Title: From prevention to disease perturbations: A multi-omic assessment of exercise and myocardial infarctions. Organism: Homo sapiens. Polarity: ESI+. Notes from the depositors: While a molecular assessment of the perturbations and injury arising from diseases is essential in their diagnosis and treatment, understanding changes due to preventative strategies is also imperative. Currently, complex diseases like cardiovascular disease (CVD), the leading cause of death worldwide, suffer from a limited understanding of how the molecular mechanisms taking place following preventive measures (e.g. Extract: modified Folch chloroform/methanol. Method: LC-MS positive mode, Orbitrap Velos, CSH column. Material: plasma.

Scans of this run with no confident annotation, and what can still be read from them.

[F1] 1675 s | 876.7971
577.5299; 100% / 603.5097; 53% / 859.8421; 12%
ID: Tentative composition C55H106NO6+. A better scan would help confirm this.

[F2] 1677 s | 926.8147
287.2697; 8% / 605.6097; 100% / 625.6104; 22% (C40H81O4+) / 627.5630; 22% / 909.8610; 47%
ID: Tentative composition C59H108NO6+. A better scan would help confirm this.

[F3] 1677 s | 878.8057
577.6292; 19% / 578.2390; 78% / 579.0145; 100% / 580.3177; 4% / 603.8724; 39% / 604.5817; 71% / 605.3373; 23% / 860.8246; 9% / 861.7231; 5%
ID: Tentative composition C55H106NO6+. The selected precursor is its M+2 isotope peak.

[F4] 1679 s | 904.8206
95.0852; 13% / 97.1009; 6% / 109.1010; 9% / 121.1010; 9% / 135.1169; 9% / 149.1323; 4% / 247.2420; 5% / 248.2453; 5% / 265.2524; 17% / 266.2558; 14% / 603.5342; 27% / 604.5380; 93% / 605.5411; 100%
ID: Tentative composition C57H108NO6+. The selected precursor is its M+2 isotope peak.

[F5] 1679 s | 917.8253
601.4592; 100% / 602.6347; 60% / 603.6069; 37% (C41H79O2+) / 604.5333; 29% / 615.5746; 25% / 616.5516; 31% (C36H74NO6+) / 617.5360; 67% (C39H71NO4+•) / 618.5996; 58% / 619.6002; 50% (C41H79O3+) / 620.4998; 44% (C38H68O6+•) / 633.5811; 14% (C41H77O4+) / 634.7297; 12% / 635.6327; 19% (C42H83O3+) / 636.9048; 20% / 881.5441; 15% / 882.9973; 24% / 899.8159; 99% (C57H107N2O5+ (loss of H2O)) / 900.7943; 56%
ID: Tentative composition C57H109N2O6+. A better scan would help confirm this.

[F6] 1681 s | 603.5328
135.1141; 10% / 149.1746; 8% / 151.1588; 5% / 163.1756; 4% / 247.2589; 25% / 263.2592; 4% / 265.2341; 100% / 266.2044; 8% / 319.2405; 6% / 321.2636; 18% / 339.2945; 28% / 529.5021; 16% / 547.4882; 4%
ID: Tentative composition C39H71O4+. Much of the strong signal is not assigned to this ion.

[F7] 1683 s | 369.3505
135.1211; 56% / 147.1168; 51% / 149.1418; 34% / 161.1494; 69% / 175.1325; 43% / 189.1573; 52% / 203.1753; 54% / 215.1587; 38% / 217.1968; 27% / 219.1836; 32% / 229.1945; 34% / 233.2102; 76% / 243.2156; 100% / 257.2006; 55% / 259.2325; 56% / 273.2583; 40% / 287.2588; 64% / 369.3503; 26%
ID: Tentative composition C27H45+. A better scan would help confirm this. Much of the strong signal is not assigned to this ion.

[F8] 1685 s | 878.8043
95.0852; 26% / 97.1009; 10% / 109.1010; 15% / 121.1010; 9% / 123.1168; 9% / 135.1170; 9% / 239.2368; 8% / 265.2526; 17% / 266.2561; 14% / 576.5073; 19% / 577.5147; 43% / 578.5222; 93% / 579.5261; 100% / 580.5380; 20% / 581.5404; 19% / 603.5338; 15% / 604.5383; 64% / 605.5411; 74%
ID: The ion is C55H106NO6+. The selected precursor is its M+2 isotope peak.

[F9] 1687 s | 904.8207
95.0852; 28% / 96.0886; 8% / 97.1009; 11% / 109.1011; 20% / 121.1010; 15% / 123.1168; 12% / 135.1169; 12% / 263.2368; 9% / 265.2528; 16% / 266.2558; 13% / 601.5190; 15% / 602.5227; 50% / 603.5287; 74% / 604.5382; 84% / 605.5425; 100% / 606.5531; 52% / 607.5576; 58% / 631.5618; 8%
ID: Tentative composition C57H108NO6+. The selected precursor is its M+2 isotope peak.

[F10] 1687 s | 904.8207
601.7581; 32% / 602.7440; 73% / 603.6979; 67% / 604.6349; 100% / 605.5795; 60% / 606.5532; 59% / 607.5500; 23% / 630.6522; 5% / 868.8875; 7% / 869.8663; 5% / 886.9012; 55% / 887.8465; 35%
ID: Tentative composition C57H108NO6+. The selected precursor is its M+2 isotope peak.

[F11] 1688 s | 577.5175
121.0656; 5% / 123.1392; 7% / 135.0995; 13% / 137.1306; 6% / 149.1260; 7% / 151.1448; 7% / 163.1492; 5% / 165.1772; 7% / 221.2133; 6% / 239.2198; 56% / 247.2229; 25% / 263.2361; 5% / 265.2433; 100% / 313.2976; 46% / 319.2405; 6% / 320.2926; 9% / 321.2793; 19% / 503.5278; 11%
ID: Tentative composition C37H69O4+.

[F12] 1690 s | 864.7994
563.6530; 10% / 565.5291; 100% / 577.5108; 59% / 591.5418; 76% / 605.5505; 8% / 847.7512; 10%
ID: The ion is C54H106NO6+.

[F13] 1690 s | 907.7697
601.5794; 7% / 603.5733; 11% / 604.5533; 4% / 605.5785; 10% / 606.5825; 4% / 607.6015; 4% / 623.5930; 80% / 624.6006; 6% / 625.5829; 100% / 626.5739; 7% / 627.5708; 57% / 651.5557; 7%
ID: The ion is C57H104NaO6+. A better scan would help confirm this.

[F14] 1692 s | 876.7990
575.6222; 32% / 577.5895; 100% (C39H77O2+) / 579.5208; 44% / 603.5588; 74% (C39H73NO3+•) / 859.7814; 13%
ID: Tentative composition C55H106NO6+.

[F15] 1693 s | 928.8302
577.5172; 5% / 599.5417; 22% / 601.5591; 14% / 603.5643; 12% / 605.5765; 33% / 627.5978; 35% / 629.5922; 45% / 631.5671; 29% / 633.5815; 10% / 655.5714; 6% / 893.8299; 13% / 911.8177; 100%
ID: The ion is C59H110NO6+. A better scan would help confirm this.
